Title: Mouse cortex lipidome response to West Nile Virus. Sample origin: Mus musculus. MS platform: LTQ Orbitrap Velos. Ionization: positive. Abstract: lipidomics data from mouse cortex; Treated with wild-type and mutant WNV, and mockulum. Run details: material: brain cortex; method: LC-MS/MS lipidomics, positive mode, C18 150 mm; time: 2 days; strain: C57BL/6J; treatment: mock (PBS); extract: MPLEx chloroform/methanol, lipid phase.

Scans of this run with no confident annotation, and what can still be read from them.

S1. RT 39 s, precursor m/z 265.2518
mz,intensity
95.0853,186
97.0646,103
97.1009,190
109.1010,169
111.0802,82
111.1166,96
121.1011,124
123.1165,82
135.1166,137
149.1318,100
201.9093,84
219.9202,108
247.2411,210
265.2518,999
Ion formula C18H33O+; adduct and structure open. (p = 1.00).
Peak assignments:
m/z 265.2518 precursor
m/z 247.2411 C18H31+ (H2O lost)
m/z 149.1318 C11H17+ (C7H16O lost)
m/z 135.1166 C10H15+ (C8H18O lost)
m/z 123.1165 C9H15+ (C9H18O lost)
m/z 121.1011 C9H13+ (C9H20O lost)
m/z 111.1166 C8H15+ (C10H18O lost)
m/z 111.0802 C7H11O+ (C11H22 lost)
m/z 109.1010 C8H13+ (C10H20O lost)
m/z 97.1009 C7H13+ (C11H20O lost)
m/z 97.0646 C6H9O+ (C12H24 lost)
m/z 95.0853 C7H11+ (C11H22O lost)

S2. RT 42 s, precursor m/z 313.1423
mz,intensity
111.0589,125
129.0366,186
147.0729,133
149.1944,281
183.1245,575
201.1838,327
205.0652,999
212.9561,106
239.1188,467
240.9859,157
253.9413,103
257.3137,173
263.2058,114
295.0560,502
Best ion formula, uncertain: C19H21O4+. This scan alone may not settle the call.

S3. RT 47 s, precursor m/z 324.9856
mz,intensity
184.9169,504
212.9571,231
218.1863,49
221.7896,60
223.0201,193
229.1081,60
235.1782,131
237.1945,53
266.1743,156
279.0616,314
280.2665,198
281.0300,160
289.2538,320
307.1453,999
Likely inorganic or metal-containing ion. This scan alone may not settle the call. (p = 0.78)

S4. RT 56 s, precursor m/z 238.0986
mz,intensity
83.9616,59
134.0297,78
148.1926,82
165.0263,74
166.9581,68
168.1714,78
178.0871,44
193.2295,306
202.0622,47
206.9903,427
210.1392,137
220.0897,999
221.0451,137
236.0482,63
Ion formula C13H17ClNO+; adduct and structure open. This scan alone may not settle the call. Much of the strong signal is not assigned to this ion.

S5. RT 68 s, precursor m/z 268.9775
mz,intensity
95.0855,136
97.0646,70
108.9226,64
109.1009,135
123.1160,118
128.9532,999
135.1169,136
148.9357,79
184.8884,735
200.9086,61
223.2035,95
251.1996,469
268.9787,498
No formula scored well. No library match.

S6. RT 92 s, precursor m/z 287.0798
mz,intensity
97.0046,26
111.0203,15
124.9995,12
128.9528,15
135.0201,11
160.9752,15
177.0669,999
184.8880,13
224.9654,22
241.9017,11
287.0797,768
Best ion formula, uncertain: C9H21O6P2+. (p = 0.67).
Chance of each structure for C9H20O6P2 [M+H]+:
CCC1(COP(C)(=O)OC)COP(C)(=O)OC1 (0.29)
other (0.71)
Peak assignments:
m/z 287.0797 precursor
m/z 177.0669 C7H14O3P+ (C2H7O3P lost)

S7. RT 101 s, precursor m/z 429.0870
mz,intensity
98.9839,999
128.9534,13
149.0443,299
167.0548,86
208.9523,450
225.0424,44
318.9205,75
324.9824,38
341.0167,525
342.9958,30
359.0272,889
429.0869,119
Likely siloxane background ion. (p = 0.95)

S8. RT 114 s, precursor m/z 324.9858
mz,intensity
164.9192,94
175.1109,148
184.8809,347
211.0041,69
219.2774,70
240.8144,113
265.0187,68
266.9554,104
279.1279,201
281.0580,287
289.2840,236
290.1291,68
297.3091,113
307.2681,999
Likely inorganic or metal-containing ion. This scan alone may not settle the call. (p = 0.68)

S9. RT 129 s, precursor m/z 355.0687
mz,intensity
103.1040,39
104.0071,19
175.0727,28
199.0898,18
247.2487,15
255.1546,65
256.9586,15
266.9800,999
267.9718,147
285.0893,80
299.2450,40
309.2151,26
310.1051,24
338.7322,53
Likely siloxane background ion. This scan alone may not settle the call. (p = 0.93)

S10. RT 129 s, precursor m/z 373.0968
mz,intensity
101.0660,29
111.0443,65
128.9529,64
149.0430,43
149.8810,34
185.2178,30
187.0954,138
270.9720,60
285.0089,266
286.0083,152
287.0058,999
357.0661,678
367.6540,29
Fragments with one fitting formula: 111.0443 C6H7O2+. Tentative formulas, best first: C13H17N4O9+ (score 0.11, explains 46%). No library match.

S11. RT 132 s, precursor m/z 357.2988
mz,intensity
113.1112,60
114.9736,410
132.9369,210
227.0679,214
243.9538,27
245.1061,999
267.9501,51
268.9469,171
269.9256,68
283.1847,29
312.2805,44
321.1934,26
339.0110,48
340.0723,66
Best ion formula, uncertain: C21H41O4+. This scan alone may not settle the call. Much of the strong signal is not assigned to this ion.

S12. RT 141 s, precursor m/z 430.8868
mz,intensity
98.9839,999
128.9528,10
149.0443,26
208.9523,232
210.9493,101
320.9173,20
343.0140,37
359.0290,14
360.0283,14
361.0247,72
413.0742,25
Likely inorganic or metal-containing ion. (p = 0.80)

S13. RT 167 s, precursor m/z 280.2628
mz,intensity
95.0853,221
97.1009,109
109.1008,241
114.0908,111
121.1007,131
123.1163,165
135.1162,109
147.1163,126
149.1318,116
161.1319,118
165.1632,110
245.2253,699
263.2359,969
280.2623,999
Probably FA 18:2 amide, C18H33NO, as [M+H]+. (p = 0.72).
Peak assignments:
m/z 280.2623 precursor
m/z 263.2359 C18H31O+ (NH3 lost)
m/z 245.2253 C18H29+ (H2O + NH3 lost)
m/z 165.1632 C12H21+ (C6H13NO lost)
m/z 149.1318 C11H17+ (C7H17NO lost)
m/z 147.1163 C11H15+ (C7H19NO lost)
m/z 135.1162 C10H15+ (C8H19NO lost)
m/z 123.1163 C9H15+ (C9H19NO lost)
m/z 121.1007 C9H13+ (C9H21NO lost)
m/z 114.0908 C6H12NO+ (C12H22 lost)
m/z 109.1008 C8H13+ (C10H21NO lost)
m/z 97.1009 C7H13+ (C11H21NO lost)
m/z 95.0853 C7H11+ (C11H23NO lost)

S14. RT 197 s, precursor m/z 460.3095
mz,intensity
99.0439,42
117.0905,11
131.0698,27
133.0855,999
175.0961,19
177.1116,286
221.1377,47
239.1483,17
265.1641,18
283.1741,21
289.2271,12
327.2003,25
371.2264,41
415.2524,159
Losses from the precursor: C2H7N to 415.2524. Fragments with one fitting formula: 133.0855 C6H13O3+. No formula scored well. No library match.

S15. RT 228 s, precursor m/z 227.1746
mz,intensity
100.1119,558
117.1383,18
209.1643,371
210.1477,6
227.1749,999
[M+H]+ of C12H22N2O2; best candidate, uncertain: 1,8-diazacyclotetradecane-2,7-dione, O=C1CCCCC(=O)NCCCCCCN1. (p = 0.64).
Chance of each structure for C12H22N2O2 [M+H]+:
1,8-diazacyclotetradecane-2,7-dione, O=C1CCCCC(=O)NCCCCCCN1 (0.64)
other (0.36)
Peak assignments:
m/z 227.1749 precursor
m/z 209.1643 C12H21N2O+ (H2O lost)
m/z 100.1119 C6H14N+ (C6H9NO2 lost)

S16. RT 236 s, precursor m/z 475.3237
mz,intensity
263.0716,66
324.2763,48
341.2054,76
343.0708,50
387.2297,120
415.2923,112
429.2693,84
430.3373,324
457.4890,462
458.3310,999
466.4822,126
Ion formula C24H44N4NaO4+; adduct and structure open. Another ion of the same compound would help confirm this.

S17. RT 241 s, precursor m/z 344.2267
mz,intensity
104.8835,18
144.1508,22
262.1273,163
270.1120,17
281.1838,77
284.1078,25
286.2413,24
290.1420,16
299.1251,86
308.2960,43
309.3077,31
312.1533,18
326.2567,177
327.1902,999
Ion formula C14H34NO8+; adduct and structure open. This scan alone may not settle the call.

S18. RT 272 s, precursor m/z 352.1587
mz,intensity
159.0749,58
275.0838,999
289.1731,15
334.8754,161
Ion formula C14H26NO9+; adduct and structure open. This scan alone may not settle the call. Much of the strong signal is not assigned to this ion.

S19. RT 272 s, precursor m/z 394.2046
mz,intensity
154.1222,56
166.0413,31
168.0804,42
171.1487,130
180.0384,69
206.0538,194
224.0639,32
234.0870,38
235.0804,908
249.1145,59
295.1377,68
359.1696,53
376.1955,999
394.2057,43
Losses from the precursor: H2O to 376.1955. Fragments with one fitting formula: 171.1487 C9H19N2O+, 154.1222 C9H16NO+. Tentative formulas, best first: C16H29N5NaO5+ (score 0.10, explains 93%). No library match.

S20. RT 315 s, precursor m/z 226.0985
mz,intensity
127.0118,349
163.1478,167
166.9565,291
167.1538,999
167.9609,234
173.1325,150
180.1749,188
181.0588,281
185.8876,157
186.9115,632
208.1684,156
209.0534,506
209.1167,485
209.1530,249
No formula scored well. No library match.

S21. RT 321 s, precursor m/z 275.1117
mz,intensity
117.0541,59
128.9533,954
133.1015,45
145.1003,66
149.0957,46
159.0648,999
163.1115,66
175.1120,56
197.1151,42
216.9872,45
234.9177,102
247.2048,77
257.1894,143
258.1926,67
Best ion formula, uncertain: C12H19O7+. This scan alone may not settle the call.

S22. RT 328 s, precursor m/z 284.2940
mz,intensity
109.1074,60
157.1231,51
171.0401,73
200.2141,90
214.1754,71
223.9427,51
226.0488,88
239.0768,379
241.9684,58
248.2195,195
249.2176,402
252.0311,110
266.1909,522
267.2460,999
Best ion formula, uncertain: C18H38NO+. This scan alone may not settle the call.

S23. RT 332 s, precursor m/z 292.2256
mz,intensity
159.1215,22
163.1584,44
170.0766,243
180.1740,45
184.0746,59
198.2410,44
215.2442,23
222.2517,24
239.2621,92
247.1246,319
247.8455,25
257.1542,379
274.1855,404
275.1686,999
Best ion formula, uncertain: C18H30NO2+. Much of the strong signal is not assigned to this ion.

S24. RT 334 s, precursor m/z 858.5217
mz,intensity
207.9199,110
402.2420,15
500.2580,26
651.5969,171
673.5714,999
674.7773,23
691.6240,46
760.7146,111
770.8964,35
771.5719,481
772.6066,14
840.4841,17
Ion formula C46H78NNaO10P+; adduct and structure open. This scan alone may not settle the call.

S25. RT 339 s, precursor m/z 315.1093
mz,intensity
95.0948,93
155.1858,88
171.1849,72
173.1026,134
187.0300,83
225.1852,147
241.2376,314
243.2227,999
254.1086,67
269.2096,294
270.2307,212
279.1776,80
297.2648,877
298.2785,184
Fragments with one fitting formula: 173.1026 C6H13N4O2+. No formula scored well. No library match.

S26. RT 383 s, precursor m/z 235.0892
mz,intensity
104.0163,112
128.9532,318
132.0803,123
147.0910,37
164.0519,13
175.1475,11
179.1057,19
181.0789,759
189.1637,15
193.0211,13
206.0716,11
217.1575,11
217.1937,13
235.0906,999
Likely formula C12H14N2OS ([M+H]+, ion C12H15N2OS+). Likely class: Benzene and substituted derivatives. (p = 0.89).
Chance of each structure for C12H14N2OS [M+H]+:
2-(2,6-dimethylphenyl)imino-1,3-thiazinan-4-one, Cc1cccc(C)c1N=C1NC(=O)CCS1 (0.49)
2-(2,4-dimethylphenyl)imino-1,3-thiazinan-4-one, Cc1ccc(N=C2NC(=O)CCS2)c(C)c1 (0.13)
other (0.38)
Peak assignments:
m/z 235.0906 precursor
m/z 181.0789 C9H13N2S+ (C3H2O lost)
m/z 147.0910 C9H11N2+ (C3H4OS lost)
m/z 132.0803 C9H10N+ (C3H5NOS lost)
m/z 104.0163 C3H6NOS+ (C9H9N lost)

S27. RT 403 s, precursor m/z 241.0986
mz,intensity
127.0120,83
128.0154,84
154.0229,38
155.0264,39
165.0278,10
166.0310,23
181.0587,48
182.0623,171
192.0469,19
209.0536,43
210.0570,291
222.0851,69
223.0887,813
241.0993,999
Probably not a sample metabolite as such: iron adduct ion, FeC10H21N2O+. This scan alone may not settle the call. (p = 0.88)

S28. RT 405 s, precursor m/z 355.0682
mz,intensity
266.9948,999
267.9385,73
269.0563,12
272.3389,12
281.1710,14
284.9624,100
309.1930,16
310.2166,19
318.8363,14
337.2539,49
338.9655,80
Likely siloxane background ion. This scan alone may not settle the call. (p = 0.93)

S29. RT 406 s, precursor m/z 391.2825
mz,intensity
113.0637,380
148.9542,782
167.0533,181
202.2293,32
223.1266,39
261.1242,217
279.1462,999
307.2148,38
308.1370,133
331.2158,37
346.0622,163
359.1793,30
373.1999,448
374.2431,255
Best ion formula, uncertain: C24H39O4+. Much of the strong signal is not assigned to this ion.
